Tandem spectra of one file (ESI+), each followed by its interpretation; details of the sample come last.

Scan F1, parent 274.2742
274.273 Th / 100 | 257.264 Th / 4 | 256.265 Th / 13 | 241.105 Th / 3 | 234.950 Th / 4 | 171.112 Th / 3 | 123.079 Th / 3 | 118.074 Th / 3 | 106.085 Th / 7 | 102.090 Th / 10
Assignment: Ion formula probably C16H36NO2+. Elutes at 6.5 min.

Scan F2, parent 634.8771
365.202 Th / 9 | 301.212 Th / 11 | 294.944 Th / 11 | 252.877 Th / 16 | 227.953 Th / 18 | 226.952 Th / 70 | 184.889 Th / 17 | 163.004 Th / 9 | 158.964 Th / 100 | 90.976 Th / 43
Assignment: Reads as inorganic or metal-containing ion. Estimated probability 0.65. Elutes at 8.7 min.

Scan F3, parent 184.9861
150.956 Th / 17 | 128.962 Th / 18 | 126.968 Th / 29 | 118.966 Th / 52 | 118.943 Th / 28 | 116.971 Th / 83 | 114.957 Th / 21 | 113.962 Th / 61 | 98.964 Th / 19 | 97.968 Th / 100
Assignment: Reads as inorganic or metal-containing ion. Estimated probability 0.80. Elutes at 9.2 min.

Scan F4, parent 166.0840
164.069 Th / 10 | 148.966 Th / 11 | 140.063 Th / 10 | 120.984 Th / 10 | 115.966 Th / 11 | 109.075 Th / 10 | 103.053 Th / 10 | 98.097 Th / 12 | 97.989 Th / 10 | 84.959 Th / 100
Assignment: No annotation. Elutes at 9.4 min.

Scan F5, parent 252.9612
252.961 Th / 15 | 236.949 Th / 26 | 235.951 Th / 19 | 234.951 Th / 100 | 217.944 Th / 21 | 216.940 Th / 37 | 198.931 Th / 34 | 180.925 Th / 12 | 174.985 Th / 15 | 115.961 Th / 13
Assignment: Reads as inorganic or metal-containing ion. Estimated probability 0.65. Elutes at 9.7 min.

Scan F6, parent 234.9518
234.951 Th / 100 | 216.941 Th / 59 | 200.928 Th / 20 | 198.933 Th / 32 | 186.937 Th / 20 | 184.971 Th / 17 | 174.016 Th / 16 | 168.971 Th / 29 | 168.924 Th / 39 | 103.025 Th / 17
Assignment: Reads as inorganic or metal-containing ion. Estimated probability 0.65. Elutes at 9.7 min.

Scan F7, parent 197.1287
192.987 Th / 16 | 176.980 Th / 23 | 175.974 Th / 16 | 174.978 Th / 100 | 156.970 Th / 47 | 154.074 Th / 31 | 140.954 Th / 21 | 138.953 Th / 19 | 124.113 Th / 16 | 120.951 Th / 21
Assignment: Ion formula probably C10H17N2O2+. Some main peaks are unassigned, so the spectrum may be mixed. Elutes at 10.0 min.

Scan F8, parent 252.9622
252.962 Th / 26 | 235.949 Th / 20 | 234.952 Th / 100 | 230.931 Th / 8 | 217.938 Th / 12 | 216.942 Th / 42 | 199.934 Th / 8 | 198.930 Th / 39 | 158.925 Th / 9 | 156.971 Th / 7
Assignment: Reads as inorganic or metal-containing ion. Estimated probability 0.65. Elutes at 10.2 min.

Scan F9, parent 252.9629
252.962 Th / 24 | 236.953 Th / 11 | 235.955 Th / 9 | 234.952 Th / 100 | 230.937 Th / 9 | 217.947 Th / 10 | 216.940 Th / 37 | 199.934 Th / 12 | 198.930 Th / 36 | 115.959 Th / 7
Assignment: Reads as inorganic or metal-containing ion. Estimated probability 0.65. Elutes at 10.8 min.

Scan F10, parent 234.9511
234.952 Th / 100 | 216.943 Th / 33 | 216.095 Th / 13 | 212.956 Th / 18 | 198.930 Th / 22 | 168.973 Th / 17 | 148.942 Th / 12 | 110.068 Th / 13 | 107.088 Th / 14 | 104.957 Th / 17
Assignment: Reads as inorganic or metal-containing ion. Estimated probability 0.65. Elutes at 10.9 min.

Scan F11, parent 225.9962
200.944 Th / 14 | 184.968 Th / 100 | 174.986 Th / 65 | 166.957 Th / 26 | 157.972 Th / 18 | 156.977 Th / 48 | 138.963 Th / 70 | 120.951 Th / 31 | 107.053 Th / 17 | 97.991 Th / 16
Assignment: Reads as inorganic or metal-containing ion. Estimated probability 0.65. Elutes at 10.9 min.

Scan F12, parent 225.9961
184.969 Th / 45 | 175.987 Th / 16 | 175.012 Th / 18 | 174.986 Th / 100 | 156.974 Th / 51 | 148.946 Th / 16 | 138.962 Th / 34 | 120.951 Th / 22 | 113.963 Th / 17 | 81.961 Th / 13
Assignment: Reads as inorganic or metal-containing ion. Estimated probability 0.65. Elutes at 11.0 min.

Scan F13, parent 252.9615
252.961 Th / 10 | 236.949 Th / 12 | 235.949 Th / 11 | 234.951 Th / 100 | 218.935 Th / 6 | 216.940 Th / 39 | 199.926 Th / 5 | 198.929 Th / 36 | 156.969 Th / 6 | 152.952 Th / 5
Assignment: Reads as inorganic or metal-containing ion. Estimated probability 0.80. Elutes at 11.3 min.

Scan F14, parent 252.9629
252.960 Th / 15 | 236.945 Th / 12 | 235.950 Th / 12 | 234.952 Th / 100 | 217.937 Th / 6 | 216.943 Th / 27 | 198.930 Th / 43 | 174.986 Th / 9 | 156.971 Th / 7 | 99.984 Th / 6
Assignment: Reads as inorganic or metal-containing ion. Estimated probability 0.80. Elutes at 11.8 min.

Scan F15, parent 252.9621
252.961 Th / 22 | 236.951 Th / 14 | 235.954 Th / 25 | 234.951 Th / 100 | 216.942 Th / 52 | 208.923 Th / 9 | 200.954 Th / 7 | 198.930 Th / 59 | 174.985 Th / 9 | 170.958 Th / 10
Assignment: Reads as inorganic or metal-containing ion. Estimated probability 0.65. Elutes at 11.9 min.

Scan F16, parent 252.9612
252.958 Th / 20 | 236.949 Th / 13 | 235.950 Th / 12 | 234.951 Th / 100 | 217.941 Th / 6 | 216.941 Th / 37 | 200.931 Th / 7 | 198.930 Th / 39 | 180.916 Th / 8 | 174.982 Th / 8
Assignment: Reads as inorganic or metal-containing ion. Estimated probability 0.65. Elutes at 12.0 min.

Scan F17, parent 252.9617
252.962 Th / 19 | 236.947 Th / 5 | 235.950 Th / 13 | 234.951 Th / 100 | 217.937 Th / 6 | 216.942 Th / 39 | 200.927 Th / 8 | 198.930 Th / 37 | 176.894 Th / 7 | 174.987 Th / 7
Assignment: Reads as inorganic or metal-containing ion. Estimated probability 0.80. Elutes at 12.0 min.

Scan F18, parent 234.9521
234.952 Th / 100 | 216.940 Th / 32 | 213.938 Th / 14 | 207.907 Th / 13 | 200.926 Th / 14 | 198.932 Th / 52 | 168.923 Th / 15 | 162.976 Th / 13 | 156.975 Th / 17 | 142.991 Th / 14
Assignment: Reads as inorganic or metal-containing ion. Estimated probability 0.65. Elutes at 12.0 min.

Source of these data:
MS platform: maXis
Study design: Bacterial isolates from the International Space Station were extracted with 50% methanol and profiled by C18 LC-MS/MS in positive mode. The study pairs metabolomic data with metagenomes of each isolate. Runs include isolate samples, solvent and resuspension buffer blanks.
Method: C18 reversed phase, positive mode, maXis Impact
Run type: blank
Project: Metabolome vs Metagenome Project
Tags: Bacteria, ISS
MassIVE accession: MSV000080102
